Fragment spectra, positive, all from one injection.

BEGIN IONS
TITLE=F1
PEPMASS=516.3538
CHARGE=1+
117.052 222
121.106 16
161.072 119
165.103 82
205.151 50
209.136 86
233.234 21
235.130 23
241.226 17
249.110 127
253.091 52 C9H17O8+
277.216 219 C18H29O2+
293.145 20
309.208 28
321.233 125
365.233 17
387.225 999 C19H33NO7+•
457.292 139
471.339 23
481.304 27
497.607 23
499.353 483 C27H49NO7+•
END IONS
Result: Composition C27H50NO8+; not identified further. Class: Benzene and substituted derivatives. A better scan would help confirm this. tR 386 s.

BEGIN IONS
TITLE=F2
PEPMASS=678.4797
121.065 117 C8H9O+
131.071 95 C6H11O3+
133.086 999 C6H13O3+
147.081 102 C10H11O+
149.096 46 C10H13O+
163.112 37
165.091 198 C10H13O2+
175.097 77 C8H15O4+
177.112 297 C8H17O4+
191.107 60 C12H15O2+
209.118 98 C12H17O3+
211.133 42 C12H19O3+
221.139 61 C10H21O5+
235.133 40
247.206 422 C17H27O+
273.222 87 C19H29O+
289.253 44 C20H33O+
291.232 800 C19H31O2+
317.248 39
335.259 82 C21H35O3+
661.454 62 C35H65O11+
678.487 42 C35H68NO11+ (precursor)
END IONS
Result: [M+NH4]+ of C35H64O11; a weak lead is CCCCCCCCCc1ccc(OCCOCCOCCOCCOCCOCCOCCOCCOCCOCCO)cc1 or something close to it. tR 388 s.
Possible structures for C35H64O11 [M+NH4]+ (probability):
- CCCCCCCCCc1ccc(OCCOCCOCCOCCOCCOCCOCCOCCOCCOCCO)cc1 (0.34)
- CC(C)CC(C)CC(C)c1ccc(OCCOCCOCCOCCOCCOCCOCCOCCOCCOCCO)cc1 (0.06)
- CCC(C)CCC(CC)c1ccc(OCCOCCOCCOCCOCCOCCOCCOCCOCCOCCO)cc1 (0.06)
- CCCCCCC(C)(C)c1ccc(OCCOCCOCCOCCOCCOCCOCCOCCOCCOCCO)cc1 (0.04)
- CC(C)CCCCCCc1ccc(OCCOCCOCCOCCOCCOCCOCCOCCOCCOCCO)cc1 (0.03)
- other (0.47)

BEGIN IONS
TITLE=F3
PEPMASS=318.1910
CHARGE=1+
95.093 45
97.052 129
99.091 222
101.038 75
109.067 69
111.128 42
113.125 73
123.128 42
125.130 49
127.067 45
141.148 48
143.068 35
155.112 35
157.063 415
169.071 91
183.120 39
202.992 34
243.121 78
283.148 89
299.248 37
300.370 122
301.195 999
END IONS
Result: Composition C15H28NO6+; not identified further. A better scan would help confirm this. tR 389 s.

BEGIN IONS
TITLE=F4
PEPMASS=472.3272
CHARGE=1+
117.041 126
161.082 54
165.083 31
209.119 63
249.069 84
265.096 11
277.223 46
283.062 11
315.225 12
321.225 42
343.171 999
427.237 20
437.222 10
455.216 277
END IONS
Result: Composition C25H46NO7+; not identified further. A better scan would help confirm this. Much of the strong signal is not assigned to this ion. tR 391 s.

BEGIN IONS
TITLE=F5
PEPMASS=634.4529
121.065 155 C8H9O+
131.070 75 C6H11O3+
133.086 999 C6H13O3+
147.081 105 C10H11O+
149.096 55 C10H13O+
163.112 35
165.091 261 C10H13O2+
167.107 35
175.097 47 C8H15O4+
177.113 294 C8H17O4+
191.107 65 C12H15O2+
193.123 36
209.118 135 C12H17O3+
211.133 38
221.139 49 C10H21O5+
247.206 420 C17H27O+
273.222 79 C19H29O+
291.233 808 C19H31O2+
335.259 96 C21H35O3+
395.147 33
491.286 71 C24H43O10+
617.428 86 C33H61O10+
END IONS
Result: Tentatively Nonoxynol-9, CCCCCCCCCc1ccc(OCCOCCOCCOCCOCCOCCOCCOCCOCCO)cc1 (C33H60O10, [M+NH4]+). Class: Phenol ethers. tR 395 s.
Possible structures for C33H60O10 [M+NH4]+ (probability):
- Nonoxynol-9, CCCCCCCCCc1ccc(OCCOCCOCCOCCOCCOCCOCCOCCOCCO)cc1 (0.52)
- CCC(C)CCC(CC)c1ccc(OCCOCCOCCOCCOCCOCCOCCOCCOCCO)cc1 (0.07)
- CCC(C)CC(C)(CC)c1ccc(OCCOCCOCCOCCOCCOCCOCCOCCOCCO)cc1 (0.06)
- CCCCCCC(C)(C)c1ccc(OCCOCCOCCOCCOCCOCCOCCOCCOCCO)cc1 (0.05)
- other (0.30)

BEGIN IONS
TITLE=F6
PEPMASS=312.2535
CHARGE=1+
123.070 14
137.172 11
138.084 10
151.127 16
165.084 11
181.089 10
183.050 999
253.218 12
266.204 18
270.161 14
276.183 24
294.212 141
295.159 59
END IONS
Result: Composition C18H34NO3+; not identified further. A better scan would help confirm this. Much of the strong signal is not assigned to this ion. tR 397 s.

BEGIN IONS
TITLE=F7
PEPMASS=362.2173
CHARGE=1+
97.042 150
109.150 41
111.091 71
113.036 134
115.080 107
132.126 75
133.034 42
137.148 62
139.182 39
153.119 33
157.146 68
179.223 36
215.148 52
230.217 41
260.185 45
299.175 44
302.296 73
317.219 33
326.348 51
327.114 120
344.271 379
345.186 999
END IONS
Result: Composition C17H32NO7+; not identified further. A better scan would help confirm this. tR 399 s.

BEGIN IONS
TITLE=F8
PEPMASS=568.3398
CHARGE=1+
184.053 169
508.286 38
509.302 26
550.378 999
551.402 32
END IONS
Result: Composition C30H51NO7P+; not identified further. A better scan would help confirm this. Much of the strong signal is not assigned to this ion. tR 401 s.

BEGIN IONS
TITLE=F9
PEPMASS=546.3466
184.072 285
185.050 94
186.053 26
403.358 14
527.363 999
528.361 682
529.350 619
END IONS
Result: Ion formula probably C28H51NO7P+. What was isolated is the M+2 isotope of that ion. tR 404 s.

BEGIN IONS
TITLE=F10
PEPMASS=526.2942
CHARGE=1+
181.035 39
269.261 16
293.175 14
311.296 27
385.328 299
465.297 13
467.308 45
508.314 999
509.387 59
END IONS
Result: Ion formula probably C30H36N7O2+. A better scan would help confirm this. tR 407 s.

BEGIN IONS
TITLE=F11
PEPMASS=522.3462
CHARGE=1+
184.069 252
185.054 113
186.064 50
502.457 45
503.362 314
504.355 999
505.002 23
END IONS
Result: Composition C26H51NO7P+; not identified further. What was isolated is the M+2 isotope of that ion. tR 411 s.

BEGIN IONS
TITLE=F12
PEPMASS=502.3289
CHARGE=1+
95.085 5
121.065 6
125.000 27 C2H6O4P+
133.086 11
163.016 47 C5H8O4P+
165.091 8 C10H13O2+
181.026 20 C5H10O5P+
184.074 13 C5H15NO4P+
247.206 5
263.238 5
291.233 9 C19H31O2+
361.275 14 C23H37O3+
443.257 155 C23H40O6P+
444.261 29
502.330 999 C26H49NO6P+ (precursor)
END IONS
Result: Ion formula probably C26H49NO6P+. tR 411 s.

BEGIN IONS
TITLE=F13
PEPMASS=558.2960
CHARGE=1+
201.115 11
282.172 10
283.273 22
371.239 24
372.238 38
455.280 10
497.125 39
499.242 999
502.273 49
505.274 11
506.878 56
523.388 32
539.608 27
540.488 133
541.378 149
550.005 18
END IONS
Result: Composition C26H50KNO7P+; not identified further. This ion alone may not settle the call. tR 416 s.

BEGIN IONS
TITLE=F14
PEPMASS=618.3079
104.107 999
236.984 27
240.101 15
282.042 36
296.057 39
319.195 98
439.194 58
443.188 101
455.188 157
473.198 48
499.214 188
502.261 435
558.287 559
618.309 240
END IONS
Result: Neutral losses: C2H4O2 to 558.287. Low-mass fragments fit 104.107 C5H14NO+. Often a marker: 104.107 (choline); isomers are possible. No formula scored well. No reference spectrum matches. tR 416 s.

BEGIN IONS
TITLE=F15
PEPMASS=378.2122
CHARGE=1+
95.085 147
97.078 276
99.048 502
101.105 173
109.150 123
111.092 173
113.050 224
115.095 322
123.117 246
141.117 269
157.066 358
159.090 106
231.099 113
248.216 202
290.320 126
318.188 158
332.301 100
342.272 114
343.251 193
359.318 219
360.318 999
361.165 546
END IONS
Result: Ion formula probably C17H32NO8+. A better scan would help confirm this. tR 419 s.

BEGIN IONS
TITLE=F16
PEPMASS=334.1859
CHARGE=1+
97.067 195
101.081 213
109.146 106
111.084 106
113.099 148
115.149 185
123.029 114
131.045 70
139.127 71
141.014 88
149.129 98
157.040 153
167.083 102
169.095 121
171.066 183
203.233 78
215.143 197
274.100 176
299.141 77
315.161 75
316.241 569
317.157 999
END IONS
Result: Composition C15H28NO7+; not identified further. A better scan would help confirm this. tR 420 s.

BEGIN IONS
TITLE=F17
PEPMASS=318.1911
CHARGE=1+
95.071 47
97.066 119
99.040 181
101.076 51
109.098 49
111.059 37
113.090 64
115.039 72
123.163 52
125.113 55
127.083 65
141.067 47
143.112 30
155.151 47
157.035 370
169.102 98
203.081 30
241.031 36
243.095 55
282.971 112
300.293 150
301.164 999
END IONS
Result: Composition C15H28NO6+; not identified further. A better scan would help confirm this. tR 427 s.

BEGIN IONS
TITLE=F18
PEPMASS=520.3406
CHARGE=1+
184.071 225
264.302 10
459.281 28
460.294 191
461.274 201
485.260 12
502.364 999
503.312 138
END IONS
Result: Composition C26H51NO7P+; not identified further. A better scan would help confirm this. Much of the strong signal is not assigned to this ion. tR 433 s.

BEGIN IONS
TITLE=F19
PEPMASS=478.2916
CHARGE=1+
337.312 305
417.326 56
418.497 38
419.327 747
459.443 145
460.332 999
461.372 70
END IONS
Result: Ion formula probably C23H45NO7P+. A better scan would help confirm this. tR 434 s.

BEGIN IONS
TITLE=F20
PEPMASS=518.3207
104.107 24
146.982 671 C2H5NaO4P+
184.074 15
313.275 411 C19H37O3+
314.278 57
335.257 26
459.250 999 C21H41NaO7P+
460.253 156
518.324 342 C24H50NNaO7P+ (precursor)
END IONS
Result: A weak lead: LPC 16:0, C24H50NO7P, [M+Na]+. tR 434 s.

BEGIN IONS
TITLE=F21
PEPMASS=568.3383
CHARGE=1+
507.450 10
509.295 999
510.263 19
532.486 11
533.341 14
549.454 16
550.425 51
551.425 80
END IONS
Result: Composition C28H52NNaO7P+; not identified further. A better scan would help confirm this. tR 439 s.

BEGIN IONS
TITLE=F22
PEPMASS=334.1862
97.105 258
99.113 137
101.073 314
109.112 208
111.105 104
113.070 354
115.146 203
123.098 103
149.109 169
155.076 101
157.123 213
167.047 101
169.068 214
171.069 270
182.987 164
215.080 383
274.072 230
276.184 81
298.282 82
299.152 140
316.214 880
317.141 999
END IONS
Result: Composition C15H28NO7+; not identified further. A better scan would help confirm this. tR 441 s.

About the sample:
MS platform: LTQ Velos ETD
Study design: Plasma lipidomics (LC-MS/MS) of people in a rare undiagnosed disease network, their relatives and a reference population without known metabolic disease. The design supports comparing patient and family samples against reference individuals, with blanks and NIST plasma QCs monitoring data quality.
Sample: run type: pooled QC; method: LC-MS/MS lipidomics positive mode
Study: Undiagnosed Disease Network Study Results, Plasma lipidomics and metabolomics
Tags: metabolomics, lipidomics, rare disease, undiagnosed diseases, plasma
